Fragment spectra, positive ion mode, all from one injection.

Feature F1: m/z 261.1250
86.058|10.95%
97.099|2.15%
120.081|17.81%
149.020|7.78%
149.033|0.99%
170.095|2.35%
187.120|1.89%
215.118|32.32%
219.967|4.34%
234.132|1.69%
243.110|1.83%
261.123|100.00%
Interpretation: Neutral losses: CH2O2 to 215.118. Fragments with one fitting formula: 120.081 C8H10N+. Commonly read as 120.081 (phenylalanine immonium), though other structures fit. Retention 156 s.

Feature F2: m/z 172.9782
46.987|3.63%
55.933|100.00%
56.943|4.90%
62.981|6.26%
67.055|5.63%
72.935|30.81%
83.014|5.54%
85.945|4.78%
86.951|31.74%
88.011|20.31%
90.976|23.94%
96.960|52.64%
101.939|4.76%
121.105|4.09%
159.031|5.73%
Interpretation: Reads as inorganic or metal-containing ion. Retention 158 s.

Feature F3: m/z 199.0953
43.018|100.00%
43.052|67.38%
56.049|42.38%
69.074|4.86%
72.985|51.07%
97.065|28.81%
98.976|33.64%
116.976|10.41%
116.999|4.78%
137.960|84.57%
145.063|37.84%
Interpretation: Fragments with one fitting formula: 97.065 C6H9O+, 56.049 C3H6N+, 43.018 C2H3O+. Retention 153 s.

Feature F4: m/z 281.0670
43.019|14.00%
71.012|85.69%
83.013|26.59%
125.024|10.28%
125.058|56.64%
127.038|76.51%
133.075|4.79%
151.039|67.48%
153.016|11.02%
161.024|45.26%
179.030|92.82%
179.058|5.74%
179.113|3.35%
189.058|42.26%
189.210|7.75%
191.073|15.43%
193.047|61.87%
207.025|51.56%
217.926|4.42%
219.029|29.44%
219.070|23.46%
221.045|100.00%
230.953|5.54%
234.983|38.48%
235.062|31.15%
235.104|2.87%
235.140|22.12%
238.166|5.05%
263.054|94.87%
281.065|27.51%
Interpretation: Likely formula C13H12O7 ([M+H]+, ion C13H13O7+). Retention 157 s.

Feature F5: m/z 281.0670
43.018|36.25% <C2H3O+>
67.017|24.69% <C4H3O+>
73.027|18.44%
83.011|30.35% <C4H3O2+>
85.028|26.90% <C4H5O2+>
97.980|6.81%
111.043|23.75% <C6H7O2+>
123.041|7.45%
127.037|66.26% <C6H7O3+>
137.022|31.05% <C7H5O3+>
151.038|78.91% <C8H7O3+>
153.019|20.98%
161.024|8.86%
161.058|16.05% <C10H9O2+>
163.038|52.93% <C9H7O3+>
165.054|20.17% <C9H9O3+>
167.070|14.67% <C9H11O3+>
171.001|8.09%
177.019|7.69%
177.052|7.12%
179.034|100.00%
179.062|14.81%
186.222|8.72%
189.054|31.98%
191.032|18.63% <C10H7O4+ (loss of C3H6O3)>
191.069|12.07% <C11H11O3+ (loss of C2H2O4)>
193.051|20.97%
205.011|15.50%
207.027|60.55% <C10H7O5+ (loss of C3H6O2)>
207.066|26.56%
216.973|11.51%
217.050|10.02%
219.030|21.78%
235.059|38.99% <C12H11O5+ (loss of CH2O2)>
263.054|26.05% <C13H11O6+ (loss of H2O)>
281.067|21.04% <precursor>
Interpretation: Likely formula C13H12O7 ([M+H]+, ion C13H13O7+). Retention 155 s.

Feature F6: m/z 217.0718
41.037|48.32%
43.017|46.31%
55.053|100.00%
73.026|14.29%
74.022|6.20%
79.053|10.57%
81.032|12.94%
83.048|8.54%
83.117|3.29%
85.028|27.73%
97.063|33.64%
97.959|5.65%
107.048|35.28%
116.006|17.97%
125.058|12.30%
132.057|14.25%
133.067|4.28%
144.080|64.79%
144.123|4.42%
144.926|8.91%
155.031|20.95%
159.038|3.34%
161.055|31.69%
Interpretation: Best ion formula, uncertain: C9H13O6+. A better scan would help confirm this. Retention 153 s.

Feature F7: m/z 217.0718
43.017|75.24% <C2H3O+>
53.037|49.66% <C4H5+>
55.016|52.00%
55.053|89.94% <C4H7+>
57.032|43.19% <C3H5O+>
60.984|18.81%
65.038|22.68% <C5H5+>
67.018|21.74% <C4H3O+>
67.054|11.32% <C5H7+>
72.937|12.92%
77.038|74.37% <C6H5+>
91.053|100.00% <C7H7+>
97.027|15.73% <C5H5O2+>
107.048|25.83% <C7H7O+>
108.901|40.62%
115.052|30.05%
117.069|47.53%
118.992|31.96%
127.054|23.69%
129.057|39.43%
143.072|45.36%
144.079|18.31%
144.818|20.08%
173.082|13.96%
213.270|22.31%
Interpretation: Best ion formula, uncertain: C9H13O6+. Retention 153 s.

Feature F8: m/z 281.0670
43.017|100.00% <C2H3O+>
44.019|25.49%
55.934|45.56%
65.038|23.17% <C5H5+>
68.996|33.74% <C3HO2+>
69.032|10.32% <C4H5O+>
79.017|31.54% <C5H3O+>
83.012|85.69% <C4H3O2+>
83.929|20.43%
84.958|46.61%
84.983|3.46%
116.999|28.98%
125.972|8.33%
137.023|35.79% <C7H5O3+>
137.059|67.43% <C8H9O2+>
139.037|25.17% <C7H7O3+>
149.105|22.28%
150.882|24.78%
151.036|30.08%
152.060|22.29% <C12H8+•>
165.018|29.91%
246.077|38.77%
Interpretation: Best ion formula, uncertain: C13H13O7+. A better scan would help confirm this. Retention 158 s.

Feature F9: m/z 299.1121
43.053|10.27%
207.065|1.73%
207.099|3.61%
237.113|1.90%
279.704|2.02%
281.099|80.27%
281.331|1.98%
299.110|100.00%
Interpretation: Neutral losses: H2O to 281.099. Ranked ion formulas (unconfirmed): C12H20NaO7+ (score 0.73, explains 59%). The first would be C12H20O7 as [M+Na]+. Assuming C12H20NaO7+: main product ions: 281.099 C12H18NaO6+, 207.099 C12H15O3+. Retention 152 s.

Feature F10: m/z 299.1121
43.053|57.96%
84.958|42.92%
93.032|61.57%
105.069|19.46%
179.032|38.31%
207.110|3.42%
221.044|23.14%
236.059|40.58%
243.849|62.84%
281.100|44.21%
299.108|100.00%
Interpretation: Fragments with one fitting formula: 105.069 C8H9+, 43.053 C3H7+. Retention 155 s.

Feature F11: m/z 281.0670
43.017|62.50% <C2H3O+>
51.021|12.85%
55.016|18.53%
55.053|20.31%
65.038|35.50% <C5H5+>
67.017|20.69% <C4H3O+>
67.054|11.72% <C5H7+>
68.996|38.18% <C3HO2+>
69.033|14.03% <C4H5O+>
71.012|27.83% <C3H3O2+>
77.037|9.05% <C6H5+>
79.053|19.18% <C6H7+>
81.032|7.34%
83.012|84.08% <C4H3O2+>
83.048|14.00% <C5H7O+>
85.028|100.00% <C4H5O2+>
91.053|15.38%
95.047|26.93%
109.064|9.99% <C7H9O+>
111.043|15.48% <C6H7O2+>
123.044|16.60% <C7H7O2+>
137.022|10.79% <C7H5O3+>
137.059|12.22% <C8H9O2+>
139.038|9.17% <C7H7O3+>
146.018|4.61%
147.043|10.11% <C9H7O2+>
149.058|7.26%
151.039|59.13% <C8H7O3+>
151.111|4.85%
153.016|9.76% <C7H5O4+>
164.143|3.23%
164.919|9.11%
177.020|11.93%
178.051|8.35%
179.034|11.07%
189.054|6.60% <C11H9O3+ (loss of C2H4O4)>
Interpretation: Likely formula C13H12O7 ([M+H]+, ion C13H13O7+). Retention 153 s.

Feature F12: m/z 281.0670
41.037|44.38%
43.017|100.00% <C2H3O+>
55.017|21.69% <C3H3O+>
68.996|87.94% <C3HO2+>
71.012|60.35% <C3H3O2+>
71.038|7.92%
77.038|50.10% <C6H5+>
81.032|18.77%
83.011|76.76%
85.028|8.54% <C4H5O2+>
93.035|9.38%
98.974|8.59%
103.080|6.64%
107.012|39.84%
107.965|13.00%
111.043|22.23% <C6H7O2+>
117.071|8.35%
119.049|24.41% <C8H7O+>
123.045|65.72%
127.039|44.65% <C6H7O3+>
135.007|6.77%
137.024|27.69%
137.059|56.98% <C8H9O2+>
147.010|3.13%
151.039|14.38% <C8H7O3+>
161.022|28.17% <C9H5O3+>
162.024|41.38%
163.038|13.29% <C9H7O3+>
165.055|16.67%
165.092|2.36%
179.033|41.85% <C9H7O4+>
186.222|6.07%
Interpretation: Best ion formula, uncertain: C13H13O7+. Retention 157 s.

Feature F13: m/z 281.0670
43.016|4.22%
53.036|10.51%
55.016|8.36%
57.032|10.18%
67.017|9.50% <C4H3O+>
83.011|41.55%
84.958|7.14%
85.028|17.49% <C4H5O2+>
111.043|16.67% <C6H7O2+>
127.038|40.99% <C6H7O3+>
137.058|4.98%
142.057|6.27%
149.916|3.96%
151.038|64.11% <C8H7O3+>
152.043|8.45%
153.017|24.34% <C7H5O4+>
161.022|5.03% <C9H5O3+>
163.039|58.54% <C9H7O3+>
163.075|5.05% <C10H11O2+>
165.017|9.66% <C8H5O4+>
165.053|15.33% <C9H9O3+>
166.036|8.60%
175.037|6.17% <C10H7O3+>
177.019|9.20%
179.034|100.00%
179.068|6.74%
189.056|5.72%
191.072|9.92%
193.049|29.93% <C10H9O4+ (loss of C3H4O3)>
204.102|8.83%
207.028|39.53% <C10H7O5+ (loss of C3H6O2)>
217.048|22.14% <C12H9O4+ (loss of CH2O2 + H2O)>
219.029|9.33% <C11H7O5+ (loss of C2H6O2)>
219.065|18.77%
235.058|67.19% <C12H11O5+ (loss of CH2O2)>
281.065|35.25% <precursor>
Interpretation: Likely formula C13H12O7 ([M+H]+, ion C13H13O7+). Retention 153 s.

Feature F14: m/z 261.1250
41.037|5.70%
43.053|4.19%
68.049|63.28% <C4H6N+>
70.064|9.92% <C4H8N+>
86.059|83.59% <C4H8NO+>
91.053|16.03% <C7H7+>
103.054|13.24% <C8H7+>
105.067|2.30%
114.053|11.48%
120.080|100.00% <C8H10N+>
155.166|2.10%
160.009|4.14%
160.112|13.88% <C11H14N+>
161.094|5.13%
169.060|5.81% <C7H9N2O3+ (loss of C7H8)>
169.075|6.32% <C11H9N2+ (loss of C3H8O3)>
170.068|4.13%
170.096|7.32% <C12H12N+ (loss of C2H5NO3)>
183.078|4.23%
187.124|21.06%
197.107|5.33% <C13H13N2+ (loss of CH2O2 + H2O)>
206.116|6.17% <C12H16NO2+ (loss of C2HNO)>
215.117|17.98% <C13H15N2O+ (loss of CH2O2)>
233.129|6.78%
Interpretation: [M+H]+ of C14H16N2O3; probably cyclo(-L-Phe-D-6-Hyp), O=C1C(Cc2ccccc2)N=C(O)C2(O)CCCN12 or a near isomer. Retention 154 s.
Structure candidates for C14H16N2O3 [M+H]+, most likely first: cyclo(Phe-4-Hyp), O=C1C(Cc2ccccc2)N=C(O)C2CC(O)CN12: 30% | cyclo(-L-Phe-D-6-Hyp), O=C1C(Cc2ccccc2)N=C(O)C2(O)CCCN12: 22% | O=C1NC(Cc2ccccc2)C(=O)N2CCC(O)C12: 8% | 3S-hydroxylcyclo(S-Pro-S-Phe), O=C1NC(Cc2ccccc2)C(=O)N2C(O)CCC12: 6% | something else: 34%

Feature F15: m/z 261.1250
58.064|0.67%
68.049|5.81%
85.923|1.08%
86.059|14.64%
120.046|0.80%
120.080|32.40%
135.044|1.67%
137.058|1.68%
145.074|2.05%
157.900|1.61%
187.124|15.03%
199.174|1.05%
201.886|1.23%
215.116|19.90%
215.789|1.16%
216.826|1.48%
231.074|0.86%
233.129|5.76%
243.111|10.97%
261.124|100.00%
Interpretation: Neutral losses: H2O to 243.111, CH2O2 to 215.116. Fragments with one fitting formula: 86.059 C4H8NO+, 68.049 C4H6N+. Retention 154 s.

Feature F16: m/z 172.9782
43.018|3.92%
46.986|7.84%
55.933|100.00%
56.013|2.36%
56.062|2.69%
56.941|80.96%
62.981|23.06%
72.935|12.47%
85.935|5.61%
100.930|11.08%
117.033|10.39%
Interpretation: Reads as inorganic or metal-containing ion. Retention 158 s.

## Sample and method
Organism or sample type: Aspergillus parvulus
Acquired on: 6545 Q-TOF LC/MS
Study design: Screening of filamentous fungi for production of quinones (toluquinone, terreic acid, anthraquinones) on several agar and liquid media. Extracts of colonies, agar or supernatant were analysed by UHPLC-DAD-QTOF MS to see which strains and media yield the quinones.
Medium: malt extract autolysate agar
Setting: agar plate screening
Strain: IBT 22039
Data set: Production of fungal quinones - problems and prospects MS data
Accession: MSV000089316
